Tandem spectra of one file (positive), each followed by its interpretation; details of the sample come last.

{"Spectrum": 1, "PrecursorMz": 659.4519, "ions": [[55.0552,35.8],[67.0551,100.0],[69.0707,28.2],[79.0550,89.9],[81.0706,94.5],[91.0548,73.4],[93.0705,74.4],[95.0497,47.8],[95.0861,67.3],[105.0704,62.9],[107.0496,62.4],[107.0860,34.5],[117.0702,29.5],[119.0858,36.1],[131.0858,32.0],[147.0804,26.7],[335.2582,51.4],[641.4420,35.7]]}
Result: Likely formula C39H62O8 ([M+H]+, ion C39H63O8+). CE 27.5.
Fragment ions: 641.4420: C39H61O7+ (loss of H2O) | 335.2582: C21H35O3+ | 147.0804: C10H11O+ | 131.0858: C10H11+ | 119.0858: C9H11+ | 117.0702: C9H9+ | 107.0860: C8H11+ | 107.0496: C7H7O+ | 105.0704: C8H9+ | 95.0861: C7H11+ | 95.0497: C6H7O+ | 93.0705: C7H9+ | 91.0548: C7H7+ | 81.0706: C6H9+ | 79.0550: C6H7+ | 69.0707: C5H9+ | 67.0551: C5H7+ | 55.0552: C4H7+

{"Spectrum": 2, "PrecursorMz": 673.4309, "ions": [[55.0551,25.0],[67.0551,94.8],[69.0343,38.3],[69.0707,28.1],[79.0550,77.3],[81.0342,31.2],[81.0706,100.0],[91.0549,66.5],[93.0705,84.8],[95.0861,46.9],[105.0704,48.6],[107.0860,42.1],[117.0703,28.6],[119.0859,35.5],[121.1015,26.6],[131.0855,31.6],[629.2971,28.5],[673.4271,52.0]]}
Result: Fragments with one fitting formula: 131.0855 C10H11+, 121.1015 C9H13+, 119.0859 C9H11+, 117.0703 C9H9+, 107.0860 C8H11+, 105.0704 C8H9+, 95.0861 C7H11+, 93.0705 C7H9+, 91.0549 C7H7+. Often a marker: 91.0549 (benzyl or tropylium); isomers are possible. CE 27.5.

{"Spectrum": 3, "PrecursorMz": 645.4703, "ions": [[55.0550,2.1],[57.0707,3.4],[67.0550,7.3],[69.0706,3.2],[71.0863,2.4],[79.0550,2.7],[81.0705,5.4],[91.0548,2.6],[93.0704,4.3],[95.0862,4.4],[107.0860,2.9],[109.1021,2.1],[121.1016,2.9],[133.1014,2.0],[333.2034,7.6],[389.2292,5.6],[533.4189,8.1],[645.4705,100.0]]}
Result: Likely formula C37H66O7 ([M+Na]+, ion C37H66NaO7+). CE 27.5.
Fragment ions: 645.4705: C37H66NaO7+ (precursor) | 533.4189: C31H58NaO5+ (loss of C6H8O2) | 389.2292: C21H34NaO5+ | 333.2034: C18H30NaO4+ | 133.1014: C10H13+ | 121.1016: C9H13+ | 109.1021: C8H13+ | 107.0860: C8H11+ | 95.0862: C7H11+ | 93.0704: C7H9+ | 91.0548: C7H7+ | 81.0705: C6H9+ | 79.0550: C6H7+ | 71.0863: C5H11+ | 69.0706: C5H9+ | 67.0550: C5H7+ | 57.0707: C4H9+ | 55.0550: C4H7+

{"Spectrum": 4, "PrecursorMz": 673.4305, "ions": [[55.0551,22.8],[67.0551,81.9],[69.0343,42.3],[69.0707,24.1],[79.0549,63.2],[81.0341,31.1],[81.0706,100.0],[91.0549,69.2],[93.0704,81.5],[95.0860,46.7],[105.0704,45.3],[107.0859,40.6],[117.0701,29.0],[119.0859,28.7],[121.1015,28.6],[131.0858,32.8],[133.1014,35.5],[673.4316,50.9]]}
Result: Fragments with one fitting formula: 133.1014 C10H13+, 131.0858 C10H11+, 121.1015 C9H13+, 119.0859 C9H11+, 117.0701 C9H9+, 107.0859 C8H11+, 105.0704 C8H9+, 95.0860 C7H11+, 93.0704 C7H9+, 91.0549 C7H7+, 81.0341 C5H5O+. Often a marker: 91.0549 (benzyl or tropylium); isomers are possible. CE 27.5.

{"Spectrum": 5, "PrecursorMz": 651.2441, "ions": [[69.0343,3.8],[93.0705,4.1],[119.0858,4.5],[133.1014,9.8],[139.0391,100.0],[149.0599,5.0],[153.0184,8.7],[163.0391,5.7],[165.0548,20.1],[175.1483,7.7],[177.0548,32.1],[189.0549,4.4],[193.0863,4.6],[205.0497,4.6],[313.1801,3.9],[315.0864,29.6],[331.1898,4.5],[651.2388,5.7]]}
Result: Candidate ion formulas, none certain: C35H39O12+ (score 0.68, explains 97%). If right, neutral C35H38O12, [M+H]+. Under C35H39O12+: fragment formulas: 331.1898 C20H27O4+, 315.0864 C17H15O6+, 205.0497 C11H9O4+, 193.0863 C11H13O3+, 189.0549 C11H9O3+, 177.0548 C10H9O3+, 175.1483 C13H19+, 165.0548 C9H9O3+, 163.0391 C9H7O3+, 153.0184 C7H5O4+, 149.0599 C9H9O2+, 139.0391 C7H7O3+, 133.1014 C10H13+, 119.0858 C9H11+, 93.0705 C7H9+. CE 27.5.

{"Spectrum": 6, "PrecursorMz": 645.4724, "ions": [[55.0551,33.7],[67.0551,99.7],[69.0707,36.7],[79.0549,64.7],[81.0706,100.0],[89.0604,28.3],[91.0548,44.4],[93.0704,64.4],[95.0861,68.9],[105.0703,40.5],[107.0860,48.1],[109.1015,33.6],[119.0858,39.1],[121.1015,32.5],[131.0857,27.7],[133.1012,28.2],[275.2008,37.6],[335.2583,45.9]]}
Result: Best ion formula, uncertain: C39H65O7+. CE 27.5.
Fragment ions: 335.2583: C21H35O3+ | 275.2008: C18H27O2+ | 133.1012: C10H13+ | 131.0857: C10H11+ | 121.1015: C9H13+ | 119.0858: C9H11+ | 109.1015: C8H13+ | 107.0860: C8H11+ | 105.0703: C8H9+ | 95.0861: C7H11+ | 93.0704: C7H9+ | 91.0548: C7H7+ | 81.0706: C6H9+ | 79.0549: C6H7+ | 69.0707: C5H9+ | 67.0551: C5H7+ | 55.0551: C4H7+

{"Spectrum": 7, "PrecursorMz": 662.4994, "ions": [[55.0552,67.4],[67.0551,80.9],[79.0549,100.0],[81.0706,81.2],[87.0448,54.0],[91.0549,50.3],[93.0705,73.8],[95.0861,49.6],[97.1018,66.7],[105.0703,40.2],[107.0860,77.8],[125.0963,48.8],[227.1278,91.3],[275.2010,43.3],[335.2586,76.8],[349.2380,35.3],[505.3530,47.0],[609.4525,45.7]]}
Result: Best ion formula, uncertain: C39H68NO7+. CE 27.5.
Fragment ions: 609.4525: C39H61O5+ (loss of 2 H2O + NH3) | 505.3530: C30H49O6+ (loss of C9H19NO) | 349.2380: C21H33O4+ | 335.2586: C21H35O3+ | 275.2010: C18H27O2+ | 227.1278: C12H19O4+ | 125.0963: C8H13O+ | 107.0860: C8H11+ | 105.0703: C8H9+ | 97.1018: C7H13+ | 95.0861: C7H11+ | 93.0705: C7H9+ | 91.0549: C7H7+ | 87.0448: C4H7O2+ | 81.0706: C6H9+ | 79.0549: C6H7+ | 67.0551: C5H7+ | 55.0552: C4H7+

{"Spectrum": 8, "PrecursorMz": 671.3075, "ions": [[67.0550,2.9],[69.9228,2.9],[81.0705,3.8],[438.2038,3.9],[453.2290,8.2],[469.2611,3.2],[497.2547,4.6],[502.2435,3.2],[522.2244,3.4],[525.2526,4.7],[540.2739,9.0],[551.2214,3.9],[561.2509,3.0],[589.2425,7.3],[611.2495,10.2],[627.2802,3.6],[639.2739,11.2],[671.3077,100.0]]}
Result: Likely formula C37H42N4O8 ([M+H]+, ion C37H43N4O8+). Class: Tetrapyrroles and derivatives. CE 27.5.
Possible structures for C37H42N4O8 [M+H]+ (probability): CCC1c2cc3[nH]c(c(C(=O)C(=O)OC)c4nc(cc5[nH]c(cc(n2)C1C)c(C(C)=O)c5C)C(C)C4CCC(=O)OC)c(C(=O)OC)c3C, p=0.14 | not listed, p=0.86
Fragment ions: 671.3077: C37H43N4O8+ (precursor) | 627.2802: C35H39N4O7+ (loss of C2H4O) | 611.2495: C34H35N4O7+ (loss of C3H8O) | 589.2425: C32H35N3O8+• | 551.2214: C36H29N3O3+• | 525.2526: C36H33N2O2+ (loss of CH10N2O6) | 522.2244: C28H32N3O7+ (loss of C9H11NO) | 502.2435: C27H36NO8+ (loss of C10H7N3) | 469.2611: C29H33N4O2+ | 438.2038: C24H28N3O5+ | 81.0705: C6H9+ | 67.0550: C5H7+

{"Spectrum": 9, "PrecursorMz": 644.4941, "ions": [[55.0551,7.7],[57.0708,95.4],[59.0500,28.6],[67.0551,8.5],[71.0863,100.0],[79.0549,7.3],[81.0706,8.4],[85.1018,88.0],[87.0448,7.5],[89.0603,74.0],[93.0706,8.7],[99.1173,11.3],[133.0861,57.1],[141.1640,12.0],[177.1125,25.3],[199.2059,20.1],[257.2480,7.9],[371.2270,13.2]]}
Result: Tentatively CCCCCCCCCCCCOCCOCCOCCOCCOCCOCCOCCOCCOCCOCCO or a related isomer (C32H66O11, [M+NH4]+). Class: Organooxygen compounds. CE 27.5.
Possible structures for C32H66O11 [M+NH4]+ (probability): CCCCCCCCCCCCOCCOCCOCCOCCOCCOCCOCCOCCOCCOCCO, p=0.51 | not listed, p=0.49
Fragment ions: 371.2270: C16H35O9+ | 257.2480: C16H33O2+ | 199.2059: C13H27O+ | 177.1125: C8H17O4+ | 141.1640: C10H21+ | 133.0861: C6H13O3+ | 99.1173: C7H15+ | 93.0706: C7H9+ | 89.0603: C4H9O2+ | 87.0448: C4H7O2+ | 85.1018: C6H13+ | 81.0706: C6H9+ | 79.0549: C6H7+ | 71.0863: C5H11+ | 67.0551: C5H7+ | 59.0500: C3H7O+ | 57.0708: C4H9+ | 55.0551: C4H7+

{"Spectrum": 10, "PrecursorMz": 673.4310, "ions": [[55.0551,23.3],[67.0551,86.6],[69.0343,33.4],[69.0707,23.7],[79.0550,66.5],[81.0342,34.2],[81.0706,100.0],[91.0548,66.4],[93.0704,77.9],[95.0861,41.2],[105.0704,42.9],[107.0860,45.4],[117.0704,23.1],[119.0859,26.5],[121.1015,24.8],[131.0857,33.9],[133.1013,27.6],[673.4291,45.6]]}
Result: Fragments with one fitting formula: 133.1013 C10H13+, 131.0857 C10H11+, 121.1015 C9H13+, 119.0859 C9H11+, 117.0704 C9H9+, 107.0860 C8H11+, 105.0704 C8H9+, 95.0861 C7H11+, 93.0704 C7H9+, 91.0548 C7H7+. Often a marker: 91.0548 (benzyl or tropylium); isomers are possible. CE 27.5.

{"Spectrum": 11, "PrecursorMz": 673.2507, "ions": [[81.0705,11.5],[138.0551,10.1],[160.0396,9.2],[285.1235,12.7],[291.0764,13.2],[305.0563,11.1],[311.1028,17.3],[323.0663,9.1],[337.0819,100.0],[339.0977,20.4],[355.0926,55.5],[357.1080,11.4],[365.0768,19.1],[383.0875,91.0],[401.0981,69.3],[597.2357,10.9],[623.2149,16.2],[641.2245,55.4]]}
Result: Likely formula C35H36N4O10 ([M+H]+, ion C35H37N4O10+). CE 27.5.
Fragment ions: 641.2245: C34H33N4O9+ (loss of CH4O) | 623.2149: C34H31N4O8+ (loss of CH6O2) | 597.2357: C33H33N4O7+ (loss of C2H4O3) | 401.0981: C19H17N2O8+ | 383.0875: C19H15N2O7+ | 365.0768: C19H13N2O6+ | 357.1080: C18H17N2O6+ | 355.0926: C18H15N2O6+ | 339.0977: C18H15N2O5+ | 337.0819: C18H13N2O5+ | 323.0663: C17H11N2O5+ | 311.1028: C17H15N2O4+ | 305.0563: C17H9N2O4+ | 291.0764: C17H11N2O3+ | 285.1235: C16H17N2O3+ | 160.0396: C9H6NO2+ | 138.0551: C7H8NO2+ | 81.0705: C6H9+

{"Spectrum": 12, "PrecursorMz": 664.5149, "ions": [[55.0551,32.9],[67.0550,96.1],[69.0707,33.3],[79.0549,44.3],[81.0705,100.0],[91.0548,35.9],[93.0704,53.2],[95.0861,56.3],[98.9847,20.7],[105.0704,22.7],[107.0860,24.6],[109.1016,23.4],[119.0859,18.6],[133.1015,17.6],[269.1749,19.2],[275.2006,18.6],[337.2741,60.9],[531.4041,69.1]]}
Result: Best ion formula, uncertain: C39H70NO7+. CE 27.5.
Fragment ions: 531.4041: C33H55O5+ (loss of C6H15NO2) | 337.2741: C21H37O3+ | 275.2006: C18H27O2+ | 269.1749: C15H25O4+ | 133.1015: C10H13+ | 119.0859: C9H11+ | 109.1016: C8H13+ | 107.0860: C8H11+ | 105.0704: C8H9+ | 95.0861: C7H11+ | 93.0704: C7H9+ | 91.0548: C7H7+ | 81.0705: C6H9+ | 79.0549: C6H7+ | 69.0707: C5H9+ | 67.0550: C5H7+ | 55.0551: C4H7+

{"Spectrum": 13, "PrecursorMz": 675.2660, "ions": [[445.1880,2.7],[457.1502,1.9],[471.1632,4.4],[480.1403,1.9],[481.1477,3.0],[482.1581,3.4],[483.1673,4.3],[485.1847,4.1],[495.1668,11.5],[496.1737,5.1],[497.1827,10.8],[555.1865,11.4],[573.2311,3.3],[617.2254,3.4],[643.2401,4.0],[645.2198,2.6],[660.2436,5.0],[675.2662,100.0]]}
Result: Losses from the precursor: CH4O to 643.2401. Candidate ion formulas, none certain: C35H39N4O10+ (score 0.30, explains 100%). CE 27.5.

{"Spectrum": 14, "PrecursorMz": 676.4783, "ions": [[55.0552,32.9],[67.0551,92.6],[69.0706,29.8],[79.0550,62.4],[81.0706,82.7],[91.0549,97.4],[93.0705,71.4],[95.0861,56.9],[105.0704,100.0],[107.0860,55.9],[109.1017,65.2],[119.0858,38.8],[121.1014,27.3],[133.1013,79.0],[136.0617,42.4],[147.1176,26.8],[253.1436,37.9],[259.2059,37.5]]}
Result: Best ion formula, uncertain: C39H66NO8+. CE 27.5.
Fragment ions: 259.2059: C18H27O+ | 253.1436: C14H21O4+ | 147.1176: C11H15+ | 133.1013: C10H13+ | 121.1014: C9H13+ | 119.0858: C9H11+ | 109.1017: C8H13+ | 107.0860: C8H11+ | 105.0704: C8H9+ | 95.0861: C7H11+ | 93.0705: C7H9+ | 91.0549: C7H7+ | 81.0706: C6H9+ | 79.0550: C6H7+ | 69.0706: C5H9+ | 67.0551: C5H7+ | 55.0552: C4H7+

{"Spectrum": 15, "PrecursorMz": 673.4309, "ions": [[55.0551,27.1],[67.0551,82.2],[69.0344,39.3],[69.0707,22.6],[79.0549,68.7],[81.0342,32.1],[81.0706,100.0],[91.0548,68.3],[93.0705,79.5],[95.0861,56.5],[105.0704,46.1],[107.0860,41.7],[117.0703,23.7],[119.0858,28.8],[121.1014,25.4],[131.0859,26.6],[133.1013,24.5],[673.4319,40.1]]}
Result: Fragments with one fitting formula: 133.1013 C10H13+, 131.0859 C10H11+, 121.1014 C9H13+, 119.0858 C9H11+, 117.0703 C9H9+, 107.0860 C8H11+, 105.0704 C8H9+, 95.0861 C7H11+, 93.0705 C7H9+, 91.0548 C7H7+. Often a marker: 91.0548 (benzyl or tropylium); isomers are possible. CE 27.5.

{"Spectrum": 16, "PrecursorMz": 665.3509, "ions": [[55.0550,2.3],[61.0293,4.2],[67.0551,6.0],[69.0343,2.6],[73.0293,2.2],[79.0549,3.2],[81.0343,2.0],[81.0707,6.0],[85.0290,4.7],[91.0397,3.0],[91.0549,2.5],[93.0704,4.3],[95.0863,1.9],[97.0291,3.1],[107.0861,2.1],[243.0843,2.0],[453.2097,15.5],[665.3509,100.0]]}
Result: Likely formula C33H54O12 ([M+Na]+, ion C33H54NaO12+). CE 27.5.
Fragment ions: 665.3509: C33H54NaO12+ (precursor) | 453.2097: C21H34NaO9+ | 243.0843: C9H16NaO6+ | 107.0861: C8H11+ | 97.0291: C5H5O2+ | 95.0863: C7H11+ | 93.0704: C7H9+ | 91.0549: C7H7+ | 91.0397: C3H7O3+ | 85.0290: C4H5O2+ | 81.0707: C6H9+ | 81.0343: C5H5O+ | 79.0549: C6H7+ | 73.0293: C3H5O2+ | 69.0343: C4H5O+ | 67.0551: C5H7+ | 61.0293: C2H5O2+ | 55.0550: C4H7+

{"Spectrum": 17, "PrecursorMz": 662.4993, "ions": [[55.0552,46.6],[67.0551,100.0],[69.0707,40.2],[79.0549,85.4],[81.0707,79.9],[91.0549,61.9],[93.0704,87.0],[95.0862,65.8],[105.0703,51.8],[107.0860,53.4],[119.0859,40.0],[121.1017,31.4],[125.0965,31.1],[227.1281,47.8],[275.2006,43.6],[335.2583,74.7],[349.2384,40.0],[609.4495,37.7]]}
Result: Best ion formula, uncertain: C39H68NO7+. CE 27.5.
Fragment ions: 349.2384: C21H33O4+ | 335.2583: C21H35O3+ | 275.2006: C18H27O2+ | 227.1281: C12H19O4+ | 125.0965: C8H13O+ | 121.1017: C9H13+ | 119.0859: C9H11+ | 107.0860: C8H11+ | 105.0703: C8H9+ | 95.0862: C7H11+ | 93.0704: C7H9+ | 91.0549: C7H7+ | 81.0707: C6H9+ | 79.0549: C6H7+ | 69.0707: C5H9+ | 67.0551: C5H7+ | 55.0552: C4H7+

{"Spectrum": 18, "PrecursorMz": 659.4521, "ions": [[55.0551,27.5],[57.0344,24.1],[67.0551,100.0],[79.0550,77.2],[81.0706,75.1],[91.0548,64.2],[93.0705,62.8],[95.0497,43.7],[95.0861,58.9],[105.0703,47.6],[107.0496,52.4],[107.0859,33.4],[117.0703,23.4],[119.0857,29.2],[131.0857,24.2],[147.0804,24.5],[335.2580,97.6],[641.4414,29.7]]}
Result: Likely formula C39H62O8 ([M+H]+, ion C39H63O8+). CE 27.5.
Fragment ions: 641.4414: C39H61O7+ (loss of H2O) | 335.2580: C21H35O3+ | 147.0804: C10H11O+ | 131.0857: C10H11+ | 119.0857: C9H11+ | 117.0703: C9H9+ | 107.0859: C8H11+ | 107.0496: C7H7O+ | 105.0703: C8H9+ | 95.0861: C7H11+ | 95.0497: C6H7O+ | 93.0705: C7H9+ | 91.0548: C7H7+ | 81.0706: C6H9+ | 79.0550: C6H7+ | 67.0551: C5H7+ | 57.0344: C3H5O+ | 55.0551: C4H7+

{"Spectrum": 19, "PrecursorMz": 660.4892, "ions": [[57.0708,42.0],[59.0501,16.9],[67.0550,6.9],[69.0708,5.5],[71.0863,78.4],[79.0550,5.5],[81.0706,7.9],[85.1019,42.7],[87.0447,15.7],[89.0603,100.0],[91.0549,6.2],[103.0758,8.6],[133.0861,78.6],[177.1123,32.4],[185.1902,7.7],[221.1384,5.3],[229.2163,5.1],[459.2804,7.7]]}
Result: Tentatively CCCCCCCCCCOCCOCCOCCOCCOCCOCCOCCOCCOCCOCCOCCO or a related isomer (C32H66O12, [M+NH4]+). CE 27.5.
Possible structures for C32H66O12 [M+NH4]+ (probability): CCCCCCCCCCOCCOCCOCCOCCOCCOCCOCCOCCOCCOCCOCCO, p=0.58 | not listed, p=0.42
Fragment ions: 459.2804: C20H43O11+ | 229.2163: C14H29O2+ | 221.1384: C10H21O5+ | 185.1902: C12H25O+ | 177.1123: C8H17O4+ | 133.0861: C6H13O3+ | 103.0758: C5H11O2+ | 91.0549: C7H7+ | 89.0603: C4H9O2+ | 87.0447: C4H7O2+ | 85.1019: C6H13+ | 81.0706: C6H9+ | 79.0550: C6H7+ | 71.0863: C5H11+ | 69.0708: C5H9+ | 67.0550: C5H7+ | 59.0501: C3H7O+ | 57.0708: C4H9+

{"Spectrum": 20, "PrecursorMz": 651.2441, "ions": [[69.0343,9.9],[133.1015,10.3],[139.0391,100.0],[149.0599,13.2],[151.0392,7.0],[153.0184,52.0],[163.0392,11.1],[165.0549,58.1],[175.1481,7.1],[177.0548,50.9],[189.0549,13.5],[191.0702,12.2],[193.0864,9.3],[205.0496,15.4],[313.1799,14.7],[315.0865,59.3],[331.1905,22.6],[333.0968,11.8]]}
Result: Candidate ion formulas, none certain: C35H39O12+ (score 0.67, explains 96%). If right, neutral C35H38O12, [M+H]+. Under C35H39O12+: assigned ions: 333.0968 C17H17O7+, 331.1905 C20H27O4+, 315.0865 C17H15O6+, 313.1799 C20H25O3+, 205.0496 C11H9O4+, 193.0864 C11H13O3+, 191.0702 C11H11O3+, 189.0549 C11H9O3+, 177.0548 C10H9O3+, 175.1481 C13H19+, 165.0549 C9H9O3+, 163.0392 C9H7O3+, 153.0184 C7H5O4+, 151.0392 C8H7O3+, 149.0599 C9H9O2+, 139.0391 C7H7O3+, 133.1015 C10H13+, 69.0343 C4H5O+. CE 27.5.

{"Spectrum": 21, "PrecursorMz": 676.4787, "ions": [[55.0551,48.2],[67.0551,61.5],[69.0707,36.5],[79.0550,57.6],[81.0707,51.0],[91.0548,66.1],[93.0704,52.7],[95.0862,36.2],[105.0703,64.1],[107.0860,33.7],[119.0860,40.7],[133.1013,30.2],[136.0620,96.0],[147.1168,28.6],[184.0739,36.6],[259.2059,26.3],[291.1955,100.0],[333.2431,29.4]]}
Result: Fragments with one fitting formula: 147.1168 C11H15+, 136.0620 C5H6N5+, 133.1013 C10H13+, 119.0860 C9H11+, 107.0860 C8H11+, 105.0703 C8H9+, 93.0704 C7H9+, 91.0548 C7H7+. Often a marker: 136.0620 (protonated adenine), 91.0548 (benzyl or tropylium); isomers are possible. CE 27.5.

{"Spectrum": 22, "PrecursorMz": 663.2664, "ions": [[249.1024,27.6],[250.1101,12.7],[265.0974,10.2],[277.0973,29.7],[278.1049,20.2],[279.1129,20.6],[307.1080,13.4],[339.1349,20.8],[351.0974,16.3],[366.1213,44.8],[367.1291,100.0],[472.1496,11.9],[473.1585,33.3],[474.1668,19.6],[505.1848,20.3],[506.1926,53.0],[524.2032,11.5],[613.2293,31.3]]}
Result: Candidate ion formulas, none certain: C34H39N4O10+ (score 0.25, explains 100%). CE 27.5.

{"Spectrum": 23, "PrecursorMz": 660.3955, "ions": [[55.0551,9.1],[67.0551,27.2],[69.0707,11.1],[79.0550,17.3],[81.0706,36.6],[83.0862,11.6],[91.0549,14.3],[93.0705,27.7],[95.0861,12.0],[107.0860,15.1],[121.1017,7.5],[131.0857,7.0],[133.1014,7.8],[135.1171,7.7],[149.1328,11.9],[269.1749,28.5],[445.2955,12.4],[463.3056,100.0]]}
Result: Likely formula C33H54O12 ([M+NH4]+, ion C33H58NO12+). CE 27.5.
Fragment ions: 463.3056: C27H43O6+ (loss of C6H15NO6) | 269.1749: C15H25O4+ | 149.1328: C11H17+ | 135.1171: C10H15+ | 133.1014: C10H13+ | 131.0857: C10H11+ | 121.1017: C9H13+ | 107.0860: C8H11+ | 95.0861: C7H11+ | 93.0705: C7H9+ | 91.0549: C7H7+ | 83.0862: C6H11+ | 81.0706: C6H9+ | 79.0550: C6H7+ | 69.0707: C5H9+ | 67.0551: C5H7+ | 55.0551: C4H7+

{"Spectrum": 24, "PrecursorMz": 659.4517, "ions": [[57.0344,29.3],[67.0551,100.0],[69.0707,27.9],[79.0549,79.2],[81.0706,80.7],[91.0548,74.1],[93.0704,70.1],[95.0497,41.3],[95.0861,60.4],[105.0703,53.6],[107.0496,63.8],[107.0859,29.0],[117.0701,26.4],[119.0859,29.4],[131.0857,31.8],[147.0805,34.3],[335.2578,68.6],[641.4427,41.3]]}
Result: Likely formula C39H62O8 ([M+H]+, ion C39H63O8+). CE 27.5.
Fragment ions: 641.4427: C39H61O7+ (loss of H2O) | 335.2578: C21H35O3+ | 147.0805: C10H11O+ | 131.0857: C10H11+ | 119.0859: C9H11+ | 117.0701: C9H9+ | 107.0859: C8H11+ | 107.0496: C7H7O+ | 105.0703: C8H9+ | 95.0861: C7H11+ | 95.0497: C6H7O+ | 93.0704: C7H9+ | 91.0548: C7H7+ | 81.0706: C6H9+ | 79.0549: C6H7+ | 69.0707: C5H9+ | 67.0551: C5H7+ | 57.0344: C3H5O+

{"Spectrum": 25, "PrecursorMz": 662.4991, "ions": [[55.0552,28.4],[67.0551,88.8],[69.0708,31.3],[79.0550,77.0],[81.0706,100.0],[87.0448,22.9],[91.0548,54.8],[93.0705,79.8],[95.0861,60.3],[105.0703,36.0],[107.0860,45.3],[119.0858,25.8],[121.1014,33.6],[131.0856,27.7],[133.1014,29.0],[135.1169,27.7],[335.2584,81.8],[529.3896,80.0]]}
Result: Best ion formula, uncertain: C39H68NO7+. CE 27.5.
Fragment ions: 529.3896: C33H53O5+ (loss of C6H15NO2) | 335.2584: C21H35O3+ | 135.1169: C10H15+ | 133.1014: C10H13+ | 131.0856: C10H11+ | 121.1014: C9H13+ | 119.0858: C9H11+ | 107.0860: C8H11+ | 105.0703: C8H9+ | 95.0861: C7H11+ | 93.0705: C7H9+ | 91.0548: C7H7+ | 87.0448: C4H7O2+ | 81.0706: C6H9+ | 79.0550: C6H7+ | 69.0708: C5H9+ | 67.0551: C5H7+ | 55.0552: C4H7+

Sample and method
Species named by the depositors: Calliandra haematocephala
Mass spectrometer: Q Exactive
Project: Reference metabolome of Calliandra haematocephala, several tissues, redundant spectra removed
